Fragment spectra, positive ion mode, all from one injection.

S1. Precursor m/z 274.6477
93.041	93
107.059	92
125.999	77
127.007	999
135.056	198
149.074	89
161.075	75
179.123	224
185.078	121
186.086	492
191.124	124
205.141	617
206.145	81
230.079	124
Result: No confident match or formula. Elutes at 4.0 min.

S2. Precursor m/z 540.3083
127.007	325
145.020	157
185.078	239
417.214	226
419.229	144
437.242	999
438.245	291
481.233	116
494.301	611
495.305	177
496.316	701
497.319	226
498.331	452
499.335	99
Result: Neutral losses: CO2 to 496.316, CH2O2 to 494.301, C3H9N to 481.233. Elutes at 3.4 min.

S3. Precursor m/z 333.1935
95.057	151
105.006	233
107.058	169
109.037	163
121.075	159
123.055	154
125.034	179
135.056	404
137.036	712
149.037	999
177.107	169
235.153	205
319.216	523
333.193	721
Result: Best ion formula, uncertain: C17H25N4O3+. A better scan would help confirm this. Elutes at 4.7 min.

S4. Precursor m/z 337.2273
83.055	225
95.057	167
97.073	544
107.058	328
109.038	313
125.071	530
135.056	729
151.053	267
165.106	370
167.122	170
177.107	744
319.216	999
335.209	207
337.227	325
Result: Neutral losses: H2O to 319.216. Elutes at 4.8 min.

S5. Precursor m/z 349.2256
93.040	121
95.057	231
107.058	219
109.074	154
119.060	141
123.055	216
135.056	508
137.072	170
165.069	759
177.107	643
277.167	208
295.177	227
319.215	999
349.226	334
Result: Neutral losses: CH2O to 319.215. Fragments with one fitting formula: 119.060 C7H7N2+. Elutes at 4.7 min.

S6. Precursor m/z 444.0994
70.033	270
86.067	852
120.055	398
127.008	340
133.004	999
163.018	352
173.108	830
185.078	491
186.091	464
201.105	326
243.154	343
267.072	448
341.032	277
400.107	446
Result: Neutral losses: CO2 to 400.107. Fragments with one fitting formula: 120.055 C6H6N3+. Elutes at 3.2 min.

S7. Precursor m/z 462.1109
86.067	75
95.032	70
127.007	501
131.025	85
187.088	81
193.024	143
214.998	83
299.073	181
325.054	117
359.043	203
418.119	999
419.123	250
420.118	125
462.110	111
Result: Neutral losses: CO2 to 418.119. Elutes at 2.9 min.

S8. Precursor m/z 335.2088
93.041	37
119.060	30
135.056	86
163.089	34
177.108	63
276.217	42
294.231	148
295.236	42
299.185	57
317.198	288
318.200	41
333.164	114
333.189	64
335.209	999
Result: Neutral losses: H2O to 317.198. Fragments with one fitting formula: 119.060 C7H7N2+. Elutes at 4.2 min.

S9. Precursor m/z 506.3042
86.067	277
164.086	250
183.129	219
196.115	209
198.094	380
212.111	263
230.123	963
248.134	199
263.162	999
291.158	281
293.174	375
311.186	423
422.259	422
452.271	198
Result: Neutral losses: 3 H2O to 452.271. Elutes at 2.9 min.

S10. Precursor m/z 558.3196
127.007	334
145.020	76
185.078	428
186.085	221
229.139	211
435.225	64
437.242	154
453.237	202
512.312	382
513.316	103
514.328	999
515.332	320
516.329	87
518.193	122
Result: Neutral losses: CO2 to 514.328, CH2O2 to 512.312. Elutes at 3.2 min.

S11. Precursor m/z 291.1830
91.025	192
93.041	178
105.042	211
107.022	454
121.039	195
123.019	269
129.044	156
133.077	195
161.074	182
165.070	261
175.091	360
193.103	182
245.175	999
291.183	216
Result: Fragments with one fitting formula: 129.044 C8H5N2+, 123.019 C5H3N2O2+. Elutes at 4.6 min.

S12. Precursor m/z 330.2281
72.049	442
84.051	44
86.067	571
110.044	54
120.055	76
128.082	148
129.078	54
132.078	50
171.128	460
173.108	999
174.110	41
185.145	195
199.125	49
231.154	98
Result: Best ion formula, uncertain: C17H32NO5+. A better scan would help confirm this. Much of the strong signal is not assigned to this ion. Elutes at 2.7 min.

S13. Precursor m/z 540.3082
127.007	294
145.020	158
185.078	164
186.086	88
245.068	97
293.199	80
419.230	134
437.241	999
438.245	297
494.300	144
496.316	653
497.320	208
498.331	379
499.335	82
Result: Neutral losses: CO2 to 496.316, CH2O2 to 494.300. Elutes at 3.5 min.

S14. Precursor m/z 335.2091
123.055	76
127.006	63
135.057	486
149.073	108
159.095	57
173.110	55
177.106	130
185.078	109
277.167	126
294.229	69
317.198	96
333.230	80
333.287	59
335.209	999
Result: Neutral losses: H2O to 317.198. Elutes at 4.2 min.

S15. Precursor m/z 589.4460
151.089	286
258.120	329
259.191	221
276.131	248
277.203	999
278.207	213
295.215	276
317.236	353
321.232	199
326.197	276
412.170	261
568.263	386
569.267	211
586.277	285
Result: Not annotated. Elutes at 4.2 min.

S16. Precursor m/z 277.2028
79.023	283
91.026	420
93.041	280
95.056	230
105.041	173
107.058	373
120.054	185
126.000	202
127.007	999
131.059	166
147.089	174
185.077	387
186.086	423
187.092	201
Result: No confident match or formula. Elutes at 3.4 min.

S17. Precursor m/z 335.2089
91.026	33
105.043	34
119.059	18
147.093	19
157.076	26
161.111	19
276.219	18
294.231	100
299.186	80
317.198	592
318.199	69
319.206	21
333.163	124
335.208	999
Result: Formula candidates: C17H27N4O3+ (score 0.51, explains 51%). Top candidate: [M+H]+ of C17H26N4O3. If C17H27N4O3+: assigned ions: 317.198 C17H25N4O2+, 299.186 C17H23N4O+, 157.076 C10H9N2+. Neutral losses: H2O to 317.198, 2 H2O to 299.186. Elutes at 4.1 min.

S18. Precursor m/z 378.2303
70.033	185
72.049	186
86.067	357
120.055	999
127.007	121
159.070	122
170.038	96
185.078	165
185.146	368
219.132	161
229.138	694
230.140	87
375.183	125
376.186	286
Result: Fragments with one fitting formula: 120.055 C6H6N3+. Elutes at 3.1 min.

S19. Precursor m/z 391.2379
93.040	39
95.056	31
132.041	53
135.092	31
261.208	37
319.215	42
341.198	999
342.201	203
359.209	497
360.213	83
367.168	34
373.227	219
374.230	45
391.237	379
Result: Neutral losses: H2O to 373.227, CH4O to 359.209. Elutes at 4.8 min.

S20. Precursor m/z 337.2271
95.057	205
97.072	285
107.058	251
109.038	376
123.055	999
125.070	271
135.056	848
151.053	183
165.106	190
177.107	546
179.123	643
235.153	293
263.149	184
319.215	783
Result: Neutral losses: H2O to 319.215. Elutes at 4.3 min.

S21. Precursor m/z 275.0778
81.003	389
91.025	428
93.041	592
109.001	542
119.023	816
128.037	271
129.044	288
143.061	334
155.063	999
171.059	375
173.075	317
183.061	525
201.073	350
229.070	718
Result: Fragments with one fitting formula: 129.044 C8H5N2+. Elutes at 4.4 min.

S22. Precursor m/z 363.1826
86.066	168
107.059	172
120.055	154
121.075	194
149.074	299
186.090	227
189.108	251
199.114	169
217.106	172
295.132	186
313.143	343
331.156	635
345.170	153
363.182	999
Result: Neutral losses: H2O to 345.170, CH4O to 331.156. Fragments with one fitting formula: 121.075 C7H9N2+, 120.055 C6H6N3+. Elutes at 3.1 min.

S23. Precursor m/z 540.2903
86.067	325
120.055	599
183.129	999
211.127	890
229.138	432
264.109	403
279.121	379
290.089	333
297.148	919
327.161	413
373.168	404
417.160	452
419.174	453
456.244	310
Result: Fragments with one fitting formula: 120.055 C6H6N3+. Elutes at 3.1 min.

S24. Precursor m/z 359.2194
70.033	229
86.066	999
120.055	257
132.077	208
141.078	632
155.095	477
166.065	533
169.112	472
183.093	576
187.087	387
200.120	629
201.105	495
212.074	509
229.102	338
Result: Unassigned. Elutes at 2.7 min.

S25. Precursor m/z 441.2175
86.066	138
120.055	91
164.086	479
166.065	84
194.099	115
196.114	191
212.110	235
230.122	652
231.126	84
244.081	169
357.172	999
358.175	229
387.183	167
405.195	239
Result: Neutral losses: 2 H2O to 405.195, 3 H2O to 387.183. Fragments with one fitting formula: 120.055 C6H6N3+. Elutes at 2.7 min.

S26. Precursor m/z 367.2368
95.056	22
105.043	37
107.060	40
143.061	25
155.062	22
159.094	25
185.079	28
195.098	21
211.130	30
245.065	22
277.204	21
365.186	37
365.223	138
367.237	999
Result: Fragments with one fitting formula: 107.060 C6H7N2+. Elutes at 4.2 min.

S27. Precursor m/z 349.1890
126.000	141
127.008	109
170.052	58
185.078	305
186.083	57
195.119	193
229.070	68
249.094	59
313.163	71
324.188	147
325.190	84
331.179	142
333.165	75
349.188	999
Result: Unassigned. Elutes at 4.2 min.

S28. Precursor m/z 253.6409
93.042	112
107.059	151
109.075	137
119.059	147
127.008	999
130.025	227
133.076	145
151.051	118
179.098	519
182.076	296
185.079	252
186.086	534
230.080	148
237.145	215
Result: Unassigned. Elutes at 3.4 min.

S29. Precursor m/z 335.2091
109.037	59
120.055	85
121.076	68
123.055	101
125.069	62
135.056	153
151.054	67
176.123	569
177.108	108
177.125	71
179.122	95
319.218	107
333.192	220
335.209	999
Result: Best ion formula, uncertain: C17H27N4O3+. Elutes at 4.5 min.

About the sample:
Organism: Connopus acervatus
MS platform: impact HD
Setting: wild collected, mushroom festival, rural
Material: mushroom fruiting body tissue
Extract: methanol
Study: Mount Pisgah Mushrooms 2019 Samples
Tags: Mushrooms, Mount Pisgah
